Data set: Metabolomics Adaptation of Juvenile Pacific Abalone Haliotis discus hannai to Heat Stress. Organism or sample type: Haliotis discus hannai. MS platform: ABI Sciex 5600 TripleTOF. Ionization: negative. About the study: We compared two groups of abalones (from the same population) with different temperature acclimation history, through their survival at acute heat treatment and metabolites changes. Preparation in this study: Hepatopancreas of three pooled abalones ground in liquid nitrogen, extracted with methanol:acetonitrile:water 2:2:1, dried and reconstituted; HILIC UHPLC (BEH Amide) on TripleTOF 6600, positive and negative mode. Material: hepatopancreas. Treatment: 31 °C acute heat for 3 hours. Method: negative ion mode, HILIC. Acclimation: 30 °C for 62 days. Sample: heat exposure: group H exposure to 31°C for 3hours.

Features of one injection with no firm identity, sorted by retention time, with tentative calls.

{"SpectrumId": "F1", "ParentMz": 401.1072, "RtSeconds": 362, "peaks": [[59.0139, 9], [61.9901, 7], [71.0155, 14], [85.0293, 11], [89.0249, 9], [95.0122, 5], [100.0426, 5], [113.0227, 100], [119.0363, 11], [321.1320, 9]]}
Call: C17H21O11-; most likely C17H22O11 as [M-H]-. No structure assigned. Much of the strong signal is not assigned to this ion.

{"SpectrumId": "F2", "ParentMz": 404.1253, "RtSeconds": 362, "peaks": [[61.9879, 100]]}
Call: Candidate ion formulas, none certain: C19H19FN3O6-, score 0.28. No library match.

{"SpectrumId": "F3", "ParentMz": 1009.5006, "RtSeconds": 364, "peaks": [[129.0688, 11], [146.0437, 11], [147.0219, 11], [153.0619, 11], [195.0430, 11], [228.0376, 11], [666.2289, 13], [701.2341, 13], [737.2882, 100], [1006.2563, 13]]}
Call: No formula scored well. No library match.

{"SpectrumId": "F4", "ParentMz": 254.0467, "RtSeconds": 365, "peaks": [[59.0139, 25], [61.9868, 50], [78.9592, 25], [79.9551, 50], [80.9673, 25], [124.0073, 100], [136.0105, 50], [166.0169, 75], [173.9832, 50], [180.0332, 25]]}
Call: By mass alone: 59.0139 C2H3O2-. No formula scored well. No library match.

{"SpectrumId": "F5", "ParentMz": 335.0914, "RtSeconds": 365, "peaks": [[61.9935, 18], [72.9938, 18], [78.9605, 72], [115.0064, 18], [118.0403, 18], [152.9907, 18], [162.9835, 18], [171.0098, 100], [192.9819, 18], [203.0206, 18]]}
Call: By mass alone: 72.9938 C2HO3-. No formula scored well. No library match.

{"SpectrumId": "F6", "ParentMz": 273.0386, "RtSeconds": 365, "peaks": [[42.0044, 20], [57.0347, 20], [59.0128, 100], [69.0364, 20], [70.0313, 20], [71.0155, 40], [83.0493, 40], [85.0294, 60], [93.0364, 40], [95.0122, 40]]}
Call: By mass alone: 71.0155 C3H3O2-, 70.0313 C3H4NO-, 69.0364 C4H5O-, 59.0128 C2H3O2-, 57.0347 C3H5O-. No formula scored well. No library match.

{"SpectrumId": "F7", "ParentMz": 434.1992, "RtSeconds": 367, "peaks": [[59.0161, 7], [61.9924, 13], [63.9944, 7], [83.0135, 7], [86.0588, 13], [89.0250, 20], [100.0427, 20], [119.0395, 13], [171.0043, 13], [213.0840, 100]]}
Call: By mass alone: 100.0427 C4H6NO2-, 89.0250 C3H5O3-. Possible markers: 89.0250 (lactate). No formula scored well. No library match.

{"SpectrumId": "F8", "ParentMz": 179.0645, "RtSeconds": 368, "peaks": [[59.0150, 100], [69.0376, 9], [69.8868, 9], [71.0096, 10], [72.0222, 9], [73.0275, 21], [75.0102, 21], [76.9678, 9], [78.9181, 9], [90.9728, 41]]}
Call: No formula scored well. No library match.

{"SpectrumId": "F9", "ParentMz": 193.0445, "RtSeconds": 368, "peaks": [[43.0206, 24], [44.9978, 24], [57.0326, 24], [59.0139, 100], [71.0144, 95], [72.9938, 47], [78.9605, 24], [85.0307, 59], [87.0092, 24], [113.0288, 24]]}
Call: Candidate ion formulas, none certain: C8H11ClFO2-, score 0.92. If C8H11ClFO2-: assigned ions: 85.0307 C4H5O2-, 78.9605 CClO2-, 71.0144 C3H3O2-, 59.0139 C2H3O2-, 44.9978 CHO2-, 43.0206 C2H3O-. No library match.

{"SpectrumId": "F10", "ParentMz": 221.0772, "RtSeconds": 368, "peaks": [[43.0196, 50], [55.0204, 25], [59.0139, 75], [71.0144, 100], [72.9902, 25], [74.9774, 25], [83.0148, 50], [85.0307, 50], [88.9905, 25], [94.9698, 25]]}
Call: By mass alone: 85.0307 C4H5O2-, 83.0148 C4H3O2-, 71.0144 C3H3O2-, 59.0139 C2H3O2-, 55.0204 C3H3O-, 43.0196 C2H3O-. Candidate ion formulas, none certain: C7H13N2O6-, score 0.22. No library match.

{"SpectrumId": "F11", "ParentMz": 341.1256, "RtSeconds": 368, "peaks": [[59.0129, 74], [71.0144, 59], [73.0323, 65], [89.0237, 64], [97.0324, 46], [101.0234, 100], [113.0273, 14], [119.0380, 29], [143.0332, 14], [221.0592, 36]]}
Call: Ion formula probably C16H21O8-. The call may need more than this one scan.

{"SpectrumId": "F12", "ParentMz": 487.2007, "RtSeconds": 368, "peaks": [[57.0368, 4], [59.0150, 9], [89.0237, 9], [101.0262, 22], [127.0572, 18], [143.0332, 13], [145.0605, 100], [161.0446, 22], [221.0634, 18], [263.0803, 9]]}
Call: By mass alone: 127.0572 C10H7-, 89.0237 C3H5O3-, 59.0150 C2H3O2-. No formula scored well. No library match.

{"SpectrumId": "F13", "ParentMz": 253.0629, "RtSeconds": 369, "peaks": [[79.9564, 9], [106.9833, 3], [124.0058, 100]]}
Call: Candidate ion formulas, none certain: C11H13N2O3S-, score 0.18. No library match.

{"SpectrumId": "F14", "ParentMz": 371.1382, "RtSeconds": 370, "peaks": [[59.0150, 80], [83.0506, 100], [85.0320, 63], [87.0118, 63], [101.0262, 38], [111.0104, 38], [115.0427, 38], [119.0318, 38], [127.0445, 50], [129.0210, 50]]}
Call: By mass alone: 111.0104 C5H3O3-, 59.0150 C2H3O2-. No formula scored well. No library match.

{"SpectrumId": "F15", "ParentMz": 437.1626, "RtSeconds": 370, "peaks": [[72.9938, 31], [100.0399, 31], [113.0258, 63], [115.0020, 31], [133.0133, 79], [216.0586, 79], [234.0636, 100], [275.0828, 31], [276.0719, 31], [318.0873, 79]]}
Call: By mass alone: 113.0258 C5H5O3-, 72.9938 C2HO3-. Possible markers: 113.0258 (hexuronic acid or hexose fragment). No formula scored well. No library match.

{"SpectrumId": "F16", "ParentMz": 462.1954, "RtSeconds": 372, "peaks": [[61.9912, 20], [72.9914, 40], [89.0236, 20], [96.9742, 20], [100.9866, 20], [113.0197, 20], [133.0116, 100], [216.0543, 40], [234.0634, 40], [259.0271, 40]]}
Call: By mass alone: 89.0236 C3H5O3-. Possible markers: 89.0236 (lactate). No formula scored well. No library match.

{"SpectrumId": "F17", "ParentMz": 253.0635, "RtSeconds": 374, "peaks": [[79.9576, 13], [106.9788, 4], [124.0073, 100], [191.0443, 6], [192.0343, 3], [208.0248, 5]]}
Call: Candidate ion formulas, none certain: C11H13N2O3S-, score 0.68. The first would be C11H14N2O3S as [M-H]-. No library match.

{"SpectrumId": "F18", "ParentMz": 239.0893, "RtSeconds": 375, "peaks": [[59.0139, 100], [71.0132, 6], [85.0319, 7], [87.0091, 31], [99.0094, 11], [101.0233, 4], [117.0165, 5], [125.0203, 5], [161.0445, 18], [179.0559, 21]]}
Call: Neutral losses: C6H6 to 161.0445. By mass alone: 87.0091 C3H3O3-, 71.0132 C3H3O2-, 59.0139 C2H3O2-. No formula scored well. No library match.

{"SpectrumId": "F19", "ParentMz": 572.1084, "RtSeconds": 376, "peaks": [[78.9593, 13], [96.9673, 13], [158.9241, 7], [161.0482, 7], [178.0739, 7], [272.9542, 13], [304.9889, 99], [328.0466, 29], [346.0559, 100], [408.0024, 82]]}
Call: C19H23N7O12P-; most likely C19H24N7O12P as [M-H]-. No structure assigned. Estimated probability 0.74.
Candidates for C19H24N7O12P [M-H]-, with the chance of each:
- Nc1ncnc2c1ncn2C1OC(CO)C(OP(=O)(O)OCC2OC(n3ccc(=O)[nH]c3=O)C(O)C2O)C1O: 46%
- Nc1ncnc2c1ncn2C1OC(CO)C(O)C1OP(=O)(O)OCC1OC(n2ccc(=O)[nH]c2=O)C(O)C1O: 6%
- Uridylyladenosine, Nc1ncnc2c1ncn2C1OC(COP(=O)(O)OC2C(CO)OC(n3ccc(=O)[nH]c3=O)C2O)C(O)C1O: 5%
- Nc1ncnc2c1ncn2C1OC(COP(=O)(O)OCC2OC(n3ccc(=O)[nH]c3=O)C(O)C2O)C(O)C1O: 4%
- none of these: 39%
Fragment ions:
- 78.9593 O3P-

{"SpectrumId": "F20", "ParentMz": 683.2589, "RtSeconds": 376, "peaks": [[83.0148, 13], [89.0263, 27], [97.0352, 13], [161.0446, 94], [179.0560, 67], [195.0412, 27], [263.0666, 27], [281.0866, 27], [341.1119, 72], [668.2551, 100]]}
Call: Ion formula probably C32H43O16-. This ion alone may not settle the call.

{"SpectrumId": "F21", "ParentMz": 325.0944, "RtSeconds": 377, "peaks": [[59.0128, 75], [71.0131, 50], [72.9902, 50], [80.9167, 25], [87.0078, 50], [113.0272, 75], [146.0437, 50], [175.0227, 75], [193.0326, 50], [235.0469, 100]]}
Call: By mass alone: 71.0131 C3H3O2-, 59.0128 C2H3O2-. No formula scored well. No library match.

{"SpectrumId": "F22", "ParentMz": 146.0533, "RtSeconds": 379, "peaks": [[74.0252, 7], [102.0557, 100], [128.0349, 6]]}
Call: No formula scored well. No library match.

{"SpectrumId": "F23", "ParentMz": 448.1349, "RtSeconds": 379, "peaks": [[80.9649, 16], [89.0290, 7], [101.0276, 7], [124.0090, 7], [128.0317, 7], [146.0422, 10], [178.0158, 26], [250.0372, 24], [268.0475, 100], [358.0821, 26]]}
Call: Candidate ion formulas, none certain: C21H26N3O4S2-, score 0.23. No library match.

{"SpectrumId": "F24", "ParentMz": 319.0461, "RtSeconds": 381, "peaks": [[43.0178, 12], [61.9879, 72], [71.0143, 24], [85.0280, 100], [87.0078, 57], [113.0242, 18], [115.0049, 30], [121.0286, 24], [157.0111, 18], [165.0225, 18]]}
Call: By mass alone: 115.0049 C4H3O4-, 87.0078 C3H3O3-, 71.0143 C3H3O2-, 43.0178 C2H3O-. No formula scored well. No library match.

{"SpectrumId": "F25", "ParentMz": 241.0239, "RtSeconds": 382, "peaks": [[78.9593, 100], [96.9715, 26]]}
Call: Reads as inorganic or metal-containing ion. Estimated probability 0.80.

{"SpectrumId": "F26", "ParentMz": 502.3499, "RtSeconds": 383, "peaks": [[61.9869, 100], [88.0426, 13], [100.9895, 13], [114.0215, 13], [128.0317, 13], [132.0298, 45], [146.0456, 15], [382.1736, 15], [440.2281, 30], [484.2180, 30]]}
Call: By mass alone: 114.0215 C4H4NO3-, 88.0426 C3H6NO2-. No formula scored well. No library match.

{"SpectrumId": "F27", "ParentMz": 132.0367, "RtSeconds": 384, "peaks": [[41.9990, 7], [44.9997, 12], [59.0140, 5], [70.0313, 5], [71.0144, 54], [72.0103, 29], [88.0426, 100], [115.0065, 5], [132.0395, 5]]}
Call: No formula scored well. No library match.

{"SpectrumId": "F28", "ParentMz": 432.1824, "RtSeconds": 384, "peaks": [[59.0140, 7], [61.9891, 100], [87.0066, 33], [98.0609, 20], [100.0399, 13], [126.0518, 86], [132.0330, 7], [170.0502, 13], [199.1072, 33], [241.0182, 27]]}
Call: By mass alone: 59.0140 C2H3O2-. No formula scored well. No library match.

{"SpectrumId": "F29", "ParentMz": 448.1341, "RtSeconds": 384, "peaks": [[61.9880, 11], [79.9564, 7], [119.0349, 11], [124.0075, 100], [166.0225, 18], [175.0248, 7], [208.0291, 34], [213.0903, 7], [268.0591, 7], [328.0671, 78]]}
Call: Candidate ion formulas, none certain: C21H26N3O4S2-, score 0.11. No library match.

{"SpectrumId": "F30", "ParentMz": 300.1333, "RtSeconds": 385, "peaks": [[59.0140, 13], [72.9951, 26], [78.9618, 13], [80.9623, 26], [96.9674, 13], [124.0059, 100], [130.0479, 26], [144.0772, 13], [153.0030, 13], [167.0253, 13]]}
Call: By mass alone: 72.9951 C2HO3-, 59.0140 C2H3O2-. No formula scored well. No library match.

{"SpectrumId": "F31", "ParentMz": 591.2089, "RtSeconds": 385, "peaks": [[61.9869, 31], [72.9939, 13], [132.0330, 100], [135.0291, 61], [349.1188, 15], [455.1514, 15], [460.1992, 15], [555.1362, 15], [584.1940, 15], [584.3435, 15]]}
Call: By mass alone: 72.9939 C2HO3-. No formula scored well. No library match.

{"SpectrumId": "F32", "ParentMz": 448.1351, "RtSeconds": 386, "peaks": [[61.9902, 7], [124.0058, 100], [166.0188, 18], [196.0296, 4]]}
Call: Candidate ion formulas, none certain: C20H22N3O9-, score 0.31; C21H26N3O4S2-, score 0.28. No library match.

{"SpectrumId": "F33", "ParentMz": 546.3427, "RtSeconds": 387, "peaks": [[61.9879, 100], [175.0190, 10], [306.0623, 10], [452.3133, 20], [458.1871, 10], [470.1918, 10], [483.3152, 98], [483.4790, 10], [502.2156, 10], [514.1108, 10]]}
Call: Candidate ion formulas, none certain: C31H48NO7-, score 0.50. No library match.

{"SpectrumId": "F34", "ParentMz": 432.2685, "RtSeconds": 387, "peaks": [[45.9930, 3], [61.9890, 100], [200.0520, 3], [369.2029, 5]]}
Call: Candidate ion formulas, none certain: C20H38N3O7-, score 0.17. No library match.
